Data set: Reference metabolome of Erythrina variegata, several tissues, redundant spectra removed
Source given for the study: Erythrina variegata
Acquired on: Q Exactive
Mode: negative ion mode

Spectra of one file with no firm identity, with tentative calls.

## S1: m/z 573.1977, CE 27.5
59.0138	1110 "C2H3O2-";
71.0138	460 "C3H3O2-";
96.9601	470;
101.0244	380;
200.0479	560;
239.0710	410 "C15H11O3-";
255.0664	440 "C15H11O4-";
267.0663	630 "C16H11O4-";
269.0447	380;
283.0612	1020 "C16H11O5-";
284.0688	5171 "C16H12O5-•";
297.0764	720 "C17H13O5-";
298.0838	720;
299.0923	5830 "C17H15O5-";
351.1234	1010 "C21H19O5-";
369.1339	10000 "C21H21O6-";
370.1377	650;
573.1962	1020 "C29H33O12- precursor"
Identity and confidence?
Ion C29H33O12-, likely [M-H]- of C29H34O12; structure open.

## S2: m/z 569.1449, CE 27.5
108.0217	640;
123.0452	940 "C7H7O2-";
167.0348	490 "C8H7O4-";
211.0397	490 "C13H7O3-";
239.0347	2581;
254.0583	4409 "C15H10O4-•";
269.0816	5342 "C16H13O4-";
313.0508	420;
329.0448	640;
357.0397	5449;
357.0778	1899 "C22H13O5-";
359.0916	1010 "C22H15O5-";
372.0633	6748 "C22H12O6-•";
373.0682	550;
387.0870	10000 "C23H15O6-";
388.0927	520;
419.1132	9141 "C24H19O7-";
420.1172	570
What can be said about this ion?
Best ion formula, uncertain: C32H25O10-.

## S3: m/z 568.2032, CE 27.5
59.0138	6240 "C2H3O2-";
71.0137	3311 "C3H3O2-";
72.9930	5420 "C2HO3-";
75.0089	2020 "C2H3O3-";
89.0244	5591 "C3H5O3-";
99.0089	2271 "C4H3O3-";
114.0197	4260 "C4H4NO3-";
117.0194	6348 "C4H5O4-";
125.0607	1940 "C7H9O2-";
142.9985	10000 "C5H3O5-";
153.0557	3730 "C8H9O3-";
167.0714	4780 "C9H11O3-";
173.0090	5400 "C6H5O6-";
174.0168	6011 "C6H6O6-•";
193.0502	2500 "C10H9O4-";
225.0766	5859 "C11H13O5-";
232.0615	2610 "C12H10NO4-";
271.0824	2539 "C12H15O7-"
Which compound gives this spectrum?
Best ion formula, uncertain: C26H34NO13-.

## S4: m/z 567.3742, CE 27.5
59.0138	8379 "C2H3O2-";
61.9883	3911;
71.0138	2549 "C3H3O2-";
73.0296	940 "C3H5O2-";
83.0135	380;
85.0294	1140 "C4H5O2-";
89.0244	1090 "C3H5O3-";
95.0137	420 "C5H3O2-";
96.9600	1370;
99.0085	310;
101.0244	2230 "C4H5O3-";
113.0245	1290 "C5H5O3-";
119.0349	380;
161.0451	660 "C6H9O5-";
345.3005	970 "C20H41O4-";
507.3529	10000 "C26H51O9-";
508.3565	870
Identity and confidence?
Best ion formula, uncertain: C28H55O11-.

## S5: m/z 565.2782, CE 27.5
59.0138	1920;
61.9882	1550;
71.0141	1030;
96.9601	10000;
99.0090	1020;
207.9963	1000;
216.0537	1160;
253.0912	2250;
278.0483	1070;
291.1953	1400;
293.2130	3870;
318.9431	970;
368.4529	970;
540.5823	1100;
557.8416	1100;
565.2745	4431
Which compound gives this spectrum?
Small ions: 99.0090 C4H3O3-, 71.0141 C3H3O2-, 59.0138 C2H3O2-. No confident formula. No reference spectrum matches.

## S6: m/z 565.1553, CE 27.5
59.0139	370;
93.0344	370;
133.0144	630 "C4H5O5-";
138.0320	350;
149.0244	1210 "C8H5O3-";
151.0402	560 "C8H7O3-";
153.0556	1020 "C8H9O3-";
163.0400	850 "C9H7O3-";
177.0192	950 "C9H5O4-";
178.0269	1460 "C9H6O4-•";
193.0504	3630 "C10H9O4-";
224.0479	1220 "C14H8O3-•";
238.0634	390;
239.0717	510 "C15H11O3-";
252.0432	560;
267.0658	1630 "C16H11O4-";
317.1028	10000 "C17H17O6-";
318.1062	420
Annotation?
Best ion formula, uncertain: C26H29O14-.

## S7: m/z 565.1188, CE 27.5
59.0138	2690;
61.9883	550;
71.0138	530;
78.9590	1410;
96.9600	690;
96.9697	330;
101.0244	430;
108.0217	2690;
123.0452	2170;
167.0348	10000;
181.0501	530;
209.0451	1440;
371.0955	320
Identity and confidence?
Small ions: 123.0452 C7H7O2-, 71.0138 C3H3O2-, 59.0138 C2H3O2-. No confident formula. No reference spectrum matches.

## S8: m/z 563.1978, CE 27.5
59.0137	580 "C2H3O2-";
60.9930	1379 "CHO3-";
88.9880	10000 "C2HO4-";
253.0504	410 "C15H9O4-";
283.0614	370;
297.0757	500;
311.0559	640;
329.1399	700;
353.0667	1130;
383.0770	700
Best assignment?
Best ion formula, uncertain: C24H35O15-.

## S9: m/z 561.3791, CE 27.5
165.1284	2090 "C11H17O-";
183.1388	10000 "C11H19O2-";
209.1180	890 "C12H17O3-";
227.1285	960 "C12H19O4-";
277.2170	6948 "C18H29O2-";
301.1653	870 "C15H25O6-";
561.3793	1660 "C33H53O7- precursor"
Identity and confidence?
Best ion formula, uncertain: C33H53O7-.

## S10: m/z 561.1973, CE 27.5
59.0138	10000 "C2H3O2-";
71.0138	3921 "C3H3O2-";
73.0294	4771 "C3H5O2-";
83.0139	1450 "C4H3O2-";
89.0244	2759 "C3H5O3-";
96.9601	1379;
101.0244	4700 "C4H5O3-";
113.0244	2170 "C5H5O3-";
119.0350	970 "C4H7O4-";
136.0166	7109 "C7H4O3-•";
149.0455	2000 "C5H9O5-";
151.0400	8481 "C8H7O3-";
161.0455	1510 "C6H9O5-";
205.1232	1240 "C13H17O2-";
249.1131	1300 "C14H17O4-";
339.1230	1490 "C20H19O5-";
357.1339	8340 "C20H21O6-";
429.1764	1570 "C20H29O10-"
Annotation?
Ion C28H33O12-, likely [M-H]- of C28H34O12; structure open.
Possible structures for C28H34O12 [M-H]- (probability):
COc1cc(C2OCC3C(c4ccc(OC5OC(COC(C)=O)C(O)C(O)C5O)c(OC)c4)OCC23)ccc1O (in silico) 0.07
COc1cc(C2OCC3C(c4ccc(OC5OC(CO)C(O)C(O)C5OC(C)=O)c(OC)c4)OCC23)ccc1O (in silico) 0.03
none of these 0.90

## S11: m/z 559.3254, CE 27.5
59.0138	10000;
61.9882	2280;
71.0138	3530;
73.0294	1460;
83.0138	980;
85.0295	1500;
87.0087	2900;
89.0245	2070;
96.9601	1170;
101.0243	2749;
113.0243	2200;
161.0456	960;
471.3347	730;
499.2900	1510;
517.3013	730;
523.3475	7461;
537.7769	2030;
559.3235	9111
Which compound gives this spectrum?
Small ions: 113.0243 C5H5O3-, 101.0243 C4H5O3-, 89.0245 C3H5O3-, 87.0087 C3H3O3-, 85.0295 C4H5O2-, 83.0138 C4H3O2-, 73.0294 C3H5O2-, 71.0138 C3H3O2-, 59.0138 C2H3O2-. No confident formula. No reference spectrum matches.

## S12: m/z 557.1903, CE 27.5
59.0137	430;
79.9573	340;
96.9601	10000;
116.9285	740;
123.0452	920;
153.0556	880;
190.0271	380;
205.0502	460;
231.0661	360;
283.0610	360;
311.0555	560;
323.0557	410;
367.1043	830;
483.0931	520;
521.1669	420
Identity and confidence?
Small ions: 153.0556 C8H9O3-, 123.0452 C7H7O2-. No confident formula. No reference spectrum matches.

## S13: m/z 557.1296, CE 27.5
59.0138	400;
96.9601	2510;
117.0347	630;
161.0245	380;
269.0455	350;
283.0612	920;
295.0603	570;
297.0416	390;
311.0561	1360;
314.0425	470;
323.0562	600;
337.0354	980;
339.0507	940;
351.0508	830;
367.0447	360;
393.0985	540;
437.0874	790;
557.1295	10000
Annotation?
Small ions: 59.0138 C2H3O2-. Tentative formulas, best first: C19H29N2O15S- (score 0.09, explains 100%). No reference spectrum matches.

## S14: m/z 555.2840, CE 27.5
71.0138	460 "C3H3O2-";
78.9859	590 "CH3O2S-";
79.9573	920;
80.9651	5952 "HO3S-";
85.0295	350 "C4H5O2-";
87.0087	200;
94.9808	1320 "CH3O3S-";
106.9806	220;
122.9757	270 "C2H3O4S-";
125.0244	290 "C6H5O3-";
134.9755	430 "C3H3O4S-";
148.9913	450 "C4H5O4S-";
152.9867	510 "C3H5O5S-";
164.9862	1040 "C4H5O5S-";
206.9963	290 "C6H7O6S-";
225.0070	1541 "C6H9O7S-";
299.0444	290 "C9H15O9S-";
555.2835	10000 "C25H47O11S- precursor"
Best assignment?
Tentatively the lipid SQMG 16:0 (C25H48O11S, [M-H]-).

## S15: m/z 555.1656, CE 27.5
108.0217	4041 "C6H4O2-•";
123.0452	6538 "C7H7O2-";
148.0165	2120;
163.0398	1200 "C9H7O3-";
211.0398	1260 "C13H7O3-";
239.0347	5278;
254.0582	8452 "C15H10O4-•";
269.0817	9849 "C16H13O4-";
285.0773	1100 "C16H13O5-";
342.0529	1060;
357.0765	1810 "C22H13O5-";
358.0846	1170 "C22H14O5-•";
401.0661	1110 "C23H13O7-";
405.1342	10000 "C24H21O6-";
416.0890	1420 "C24H16O7-•";
431.1134	2971 "C25H19O7-";
523.1390	1240 "C31H23O8-";
555.1656	3459 "C32H27O9- precursor"
Annotation?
Best ion formula, uncertain: C32H27O9-.

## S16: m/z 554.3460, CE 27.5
59.0138	2260 "C2H3O2-";
78.9590	1820 "O3P-";
224.0693	700 "C7H15NO5P-";
255.2328	10000 "C16H31O2-";
256.2361	400;
480.3092	6890 "C23H47NO7P-";
481.3124	440
Identity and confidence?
Probably LPC 16:0, C24H50NO7P, as [M+CH3COO]-.

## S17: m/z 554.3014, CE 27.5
78.9590	570;
279.2326	10000 "C18H31O2-";
280.2360	470;
504.3093	4209
Which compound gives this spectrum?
Probably LPC 18:2, C26H50NO7P, as [M+Cl]-.

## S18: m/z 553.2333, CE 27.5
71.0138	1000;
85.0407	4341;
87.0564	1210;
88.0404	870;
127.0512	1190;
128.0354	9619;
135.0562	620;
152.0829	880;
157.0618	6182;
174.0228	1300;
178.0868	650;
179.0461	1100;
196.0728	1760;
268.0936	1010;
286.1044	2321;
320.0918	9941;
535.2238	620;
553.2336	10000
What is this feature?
Small ions: 157.0618 C6H9N2O3-, 152.0829 C7H10N3O-, 128.0354 C5H6NO3-, 127.0512 C5H7N2O2-, 88.0404 C3H6NO2-, 87.0564 C3H7N2O-, 85.0407 C3H5N2O-, 71.0138 C3H3O2-. Tentative formulas, best first: C25H37N4O8S- (score 0.20, explains 100%). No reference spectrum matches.

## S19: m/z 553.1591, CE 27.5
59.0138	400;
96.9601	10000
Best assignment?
Tentative formulas, best first: C27H29N4O5S2- (score 0.09, explains 100%). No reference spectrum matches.

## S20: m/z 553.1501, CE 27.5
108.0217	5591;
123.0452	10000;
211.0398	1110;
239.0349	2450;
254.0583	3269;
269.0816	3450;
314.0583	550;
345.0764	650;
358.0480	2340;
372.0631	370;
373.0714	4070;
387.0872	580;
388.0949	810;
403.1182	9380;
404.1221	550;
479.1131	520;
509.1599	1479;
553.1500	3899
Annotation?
Neutral losses: CO2 to 509.1599. Tentative formulas, best first: C32H25O9- (score 0.77, explains 100%); C24H29N2O11S- (score 0.10, explains 100%). Top candidate: [M-H]- of C32H26O9. If C32H25O9-: main product ions: 509.1599 C31H25O7-, 479.1131 C29H19O7-, 403.1182 C24H19O6-, 387.0872 C23H15O6-, 373.0714 C22H13O6-, 345.0764 C21H13O5-, 269.0816 C16H13O4-, 211.0398 C13H7O3-, 123.0452 C7H7O2-. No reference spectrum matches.

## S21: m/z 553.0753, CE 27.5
268.0377	620;
269.0452	10000 "C15H9O5-";
270.0488	400;
311.0560	760 "C17H11O6-"
What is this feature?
Tentatively Malonylgenistin, O=C(O)CC(=O)OCC1OC(Oc2cc(O)c3c(=O)c(-c4ccc(O)cc4)coc3c2)C(O)C(O)C1O or a related isomer (C24H22O13, [M+Cl]-). Likely class: Isoflavonoids.
Possible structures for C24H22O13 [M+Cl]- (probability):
Malonylgenistin, O=C(O)CC(=O)OCC1OC(Oc2cc(O)c3c(=O)c(-c4ccc(O)cc4)coc3c2)C(O)C(O)C1O 0.25
O=C(O)CC(=O)OCC1OC(Oc2ccc(-c3coc4cc(O)cc(O)c4c3=O)cc2)C(O)C(O)C1O 0.03
none of these 0.72

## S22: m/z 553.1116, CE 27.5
59.0138	340;
99.0451	970 "C5H7O2-";
152.9960	330;
211.0398	980 "C13H7O3-";
239.0348	4529;
254.0583	6328 "C15H10O4-•";
269.0817	10000 "C16H13O4-";
270.0850	390
What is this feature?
Likely 6'-Malonyl-3-Glu Medicarpin (NMR), COc1ccc2c(c1)OC1c3ccc(OC4OC(COC(=O)CC(=O)O)C(O)C(O)C4O)cc3OCC21 or a close isomer (C25H26O12, [M+Cl]-).
Possible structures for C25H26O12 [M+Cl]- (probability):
6'-Malonyl-3-Glu Medicarpin (NMR), COc1ccc2c(c1)OC1c3ccc(OC4OC(COC(=O)CC(=O)O)C(O)C(O)C4O)cc3OCC21 0.77
none of these 0.23

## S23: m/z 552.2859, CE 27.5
78.9590	750;
242.0796	360;
277.2169	10000 "C18H29O2-";
278.2203	540;
502.2937	4810
Best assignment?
Tentatively the lipid LPC 18:3 (C26H48NO7P, [M+Cl]-).

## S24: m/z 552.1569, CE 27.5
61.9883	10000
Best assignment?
Tentative formulas, best first: C21H30NO16- (score 0.86, explains 100%). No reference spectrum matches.

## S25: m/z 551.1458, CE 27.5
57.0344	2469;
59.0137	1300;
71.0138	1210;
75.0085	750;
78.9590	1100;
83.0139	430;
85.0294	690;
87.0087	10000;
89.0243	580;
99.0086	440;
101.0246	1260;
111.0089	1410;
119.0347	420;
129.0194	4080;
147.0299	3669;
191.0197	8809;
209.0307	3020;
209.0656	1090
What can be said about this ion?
Tentative formulas, best first: C22H33O12P2- (score 0.72, explains 98%); C31H23N2O8- (score 0.27, explains 92%). Top candidate: [M-H]- of C22H34O12P2. If C22H33O12P2-: main product ions: 209.0307 C6H9O8-, 147.0299 C5H7O5-, 129.0194 C5H5O4-, 119.0347 C4H7O4-, 111.0089 C5H3O3-, 101.0246 C4H5O3-, 99.0086 C4H3O3-, 89.0243 C3H5O3-, 87.0087 C3H3O3-, 85.0294 C4H5O2-, 83.0139 C4H3O2-, 78.9590 O3P-, 75.0085 C2H3O3-, 71.0138 C3H3O2-, 59.0137 C2H3O2-, 57.0344 C3H5O-. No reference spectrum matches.
